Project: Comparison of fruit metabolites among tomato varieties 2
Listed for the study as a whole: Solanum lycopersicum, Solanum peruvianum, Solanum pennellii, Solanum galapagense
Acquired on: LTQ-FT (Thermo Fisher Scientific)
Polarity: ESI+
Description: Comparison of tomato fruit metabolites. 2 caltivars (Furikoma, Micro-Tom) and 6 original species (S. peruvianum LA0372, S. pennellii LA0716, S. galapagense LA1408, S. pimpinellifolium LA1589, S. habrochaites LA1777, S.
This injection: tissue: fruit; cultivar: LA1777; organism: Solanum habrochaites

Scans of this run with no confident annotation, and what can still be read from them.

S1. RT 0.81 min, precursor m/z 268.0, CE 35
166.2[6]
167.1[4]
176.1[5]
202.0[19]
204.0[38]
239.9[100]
Reads as inorganic or metal-containing ion. This scan alone may not settle the call.

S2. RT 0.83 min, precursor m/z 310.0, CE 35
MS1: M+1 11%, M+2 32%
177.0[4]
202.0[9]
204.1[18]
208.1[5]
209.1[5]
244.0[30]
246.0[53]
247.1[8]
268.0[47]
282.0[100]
Reads as inorganic or metal-containing ion. This scan alone may not settle the call.

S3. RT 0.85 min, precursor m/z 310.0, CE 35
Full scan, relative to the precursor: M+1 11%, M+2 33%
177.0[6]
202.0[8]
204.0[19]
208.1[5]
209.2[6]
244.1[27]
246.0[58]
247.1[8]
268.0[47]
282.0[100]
Reads as inorganic or metal-containing ion. This scan alone may not settle the call.

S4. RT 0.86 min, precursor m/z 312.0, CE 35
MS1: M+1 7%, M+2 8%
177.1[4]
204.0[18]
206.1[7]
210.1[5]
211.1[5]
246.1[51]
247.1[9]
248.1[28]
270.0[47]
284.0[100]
Reads as inorganic or metal-containing ion. This scan alone may not settle the call.

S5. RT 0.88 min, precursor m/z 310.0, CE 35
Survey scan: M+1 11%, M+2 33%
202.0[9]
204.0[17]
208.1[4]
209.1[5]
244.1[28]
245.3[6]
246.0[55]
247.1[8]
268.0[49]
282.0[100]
Reads as inorganic or metal-containing ion. This scan alone may not settle the call.

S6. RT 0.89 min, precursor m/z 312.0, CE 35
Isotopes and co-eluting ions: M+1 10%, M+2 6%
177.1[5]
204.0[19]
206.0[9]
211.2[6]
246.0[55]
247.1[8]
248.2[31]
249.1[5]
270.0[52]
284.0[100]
Reads as inorganic or metal-containing ion. This scan alone may not settle the call.

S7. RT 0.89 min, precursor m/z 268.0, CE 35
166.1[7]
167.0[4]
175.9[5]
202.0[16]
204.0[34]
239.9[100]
Reads as inorganic or metal-containing ion. This scan alone may not settle the call.

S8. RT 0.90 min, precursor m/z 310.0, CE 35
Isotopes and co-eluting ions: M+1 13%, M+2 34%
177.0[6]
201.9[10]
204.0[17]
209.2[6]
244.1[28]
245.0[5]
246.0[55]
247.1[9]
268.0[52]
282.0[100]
Reads as inorganic or metal-containing ion. This scan alone may not settle the call.

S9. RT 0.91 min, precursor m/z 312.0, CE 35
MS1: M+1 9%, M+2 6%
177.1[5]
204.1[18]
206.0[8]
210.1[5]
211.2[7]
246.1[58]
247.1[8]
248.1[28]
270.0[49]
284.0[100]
Reads as inorganic or metal-containing ion. This scan alone may not settle the call.

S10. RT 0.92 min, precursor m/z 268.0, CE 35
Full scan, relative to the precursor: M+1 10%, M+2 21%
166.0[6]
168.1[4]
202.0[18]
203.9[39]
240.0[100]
Reads as inorganic or metal-containing ion. This scan alone may not settle the call.

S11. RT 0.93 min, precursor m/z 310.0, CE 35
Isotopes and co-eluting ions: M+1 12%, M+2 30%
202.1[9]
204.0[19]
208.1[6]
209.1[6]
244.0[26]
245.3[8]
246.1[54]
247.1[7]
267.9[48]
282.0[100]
Reads as inorganic or metal-containing ion. This scan alone may not settle the call.

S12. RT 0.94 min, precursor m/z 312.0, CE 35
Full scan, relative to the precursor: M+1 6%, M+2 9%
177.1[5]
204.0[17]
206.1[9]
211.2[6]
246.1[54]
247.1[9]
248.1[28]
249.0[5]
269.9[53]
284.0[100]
Reads as inorganic or metal-containing ion. This scan alone may not settle the call.

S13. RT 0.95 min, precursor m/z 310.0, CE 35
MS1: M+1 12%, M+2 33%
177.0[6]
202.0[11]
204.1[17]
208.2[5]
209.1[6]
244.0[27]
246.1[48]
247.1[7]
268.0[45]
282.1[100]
Reads as inorganic or metal-containing ion. This scan alone may not settle the call.

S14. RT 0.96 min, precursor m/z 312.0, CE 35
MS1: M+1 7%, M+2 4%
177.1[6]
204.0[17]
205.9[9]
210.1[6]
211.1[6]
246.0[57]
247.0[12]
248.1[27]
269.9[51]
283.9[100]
Reads as inorganic or metal-containing ion. This scan alone may not settle the call.

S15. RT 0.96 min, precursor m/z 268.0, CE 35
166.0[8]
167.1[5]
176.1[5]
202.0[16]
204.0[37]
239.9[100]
Reads as inorganic or metal-containing ion. This scan alone may not settle the call.

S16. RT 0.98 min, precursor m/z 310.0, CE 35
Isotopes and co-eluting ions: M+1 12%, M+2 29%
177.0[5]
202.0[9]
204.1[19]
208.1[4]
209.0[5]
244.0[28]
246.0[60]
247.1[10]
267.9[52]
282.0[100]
Reads as inorganic or metal-containing ion. This scan alone may not settle the call.

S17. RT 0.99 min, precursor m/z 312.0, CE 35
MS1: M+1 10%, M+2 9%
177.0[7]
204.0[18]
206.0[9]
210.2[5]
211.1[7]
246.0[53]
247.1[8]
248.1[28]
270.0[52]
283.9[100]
Reads as inorganic or metal-containing ion. This scan alone may not settle the call.

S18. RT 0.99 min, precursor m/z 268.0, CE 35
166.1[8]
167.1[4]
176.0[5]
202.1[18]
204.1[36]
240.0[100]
Reads as inorganic or metal-containing ion. This scan alone may not settle the call.

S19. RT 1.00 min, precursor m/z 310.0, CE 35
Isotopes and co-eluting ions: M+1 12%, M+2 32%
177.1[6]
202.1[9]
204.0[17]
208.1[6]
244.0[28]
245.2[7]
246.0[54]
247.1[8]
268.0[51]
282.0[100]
Reads as inorganic or metal-containing ion. This scan alone may not settle the call.

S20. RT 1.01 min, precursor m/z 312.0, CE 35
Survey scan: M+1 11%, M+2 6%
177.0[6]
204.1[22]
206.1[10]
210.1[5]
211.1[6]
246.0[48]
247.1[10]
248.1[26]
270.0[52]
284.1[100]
Reads as inorganic or metal-containing ion. This scan alone may not settle the call.

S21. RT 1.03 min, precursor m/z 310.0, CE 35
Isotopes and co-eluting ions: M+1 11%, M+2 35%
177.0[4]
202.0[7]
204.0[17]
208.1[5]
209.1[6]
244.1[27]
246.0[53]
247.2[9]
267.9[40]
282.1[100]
Reads as inorganic or metal-containing ion. This scan alone may not settle the call.

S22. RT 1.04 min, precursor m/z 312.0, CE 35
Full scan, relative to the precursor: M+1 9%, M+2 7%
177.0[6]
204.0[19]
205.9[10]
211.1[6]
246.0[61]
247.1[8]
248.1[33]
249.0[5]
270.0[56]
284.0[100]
Reads as inorganic or metal-containing ion. This scan alone may not settle the call.

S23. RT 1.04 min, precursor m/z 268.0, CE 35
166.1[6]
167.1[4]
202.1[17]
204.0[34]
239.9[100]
Reads as inorganic or metal-containing ion. This scan alone may not settle the call.

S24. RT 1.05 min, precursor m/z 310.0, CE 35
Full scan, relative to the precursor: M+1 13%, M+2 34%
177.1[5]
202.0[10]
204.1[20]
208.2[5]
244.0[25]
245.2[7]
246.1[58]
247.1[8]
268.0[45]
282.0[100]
Reads as inorganic or metal-containing ion. This scan alone may not settle the call.

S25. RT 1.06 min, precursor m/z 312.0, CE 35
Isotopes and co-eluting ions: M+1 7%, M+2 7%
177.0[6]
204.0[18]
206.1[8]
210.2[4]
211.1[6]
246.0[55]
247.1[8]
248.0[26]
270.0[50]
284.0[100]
Reads as inorganic or metal-containing ion.

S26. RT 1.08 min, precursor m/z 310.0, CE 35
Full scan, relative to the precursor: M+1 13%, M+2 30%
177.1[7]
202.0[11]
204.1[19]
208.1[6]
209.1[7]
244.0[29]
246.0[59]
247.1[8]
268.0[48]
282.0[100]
Reads as inorganic or metal-containing ion. This scan alone may not settle the call.

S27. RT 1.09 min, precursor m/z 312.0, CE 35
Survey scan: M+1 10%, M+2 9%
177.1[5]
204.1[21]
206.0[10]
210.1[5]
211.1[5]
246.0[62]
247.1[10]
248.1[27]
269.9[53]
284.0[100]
Reads as inorganic or metal-containing ion. This scan alone may not settle the call.

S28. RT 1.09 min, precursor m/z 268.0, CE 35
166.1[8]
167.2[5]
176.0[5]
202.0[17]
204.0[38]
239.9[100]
Reads as inorganic or metal-containing ion. This scan alone may not settle the call.

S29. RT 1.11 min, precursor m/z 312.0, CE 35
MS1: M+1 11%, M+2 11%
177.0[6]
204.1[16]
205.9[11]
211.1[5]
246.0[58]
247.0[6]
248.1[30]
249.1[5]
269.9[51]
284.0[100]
Reads as inorganic or metal-containing ion. This scan alone may not settle the call.

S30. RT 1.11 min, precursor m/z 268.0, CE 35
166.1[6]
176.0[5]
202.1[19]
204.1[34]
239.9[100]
Reads as inorganic or metal-containing ion. This scan alone may not settle the call.
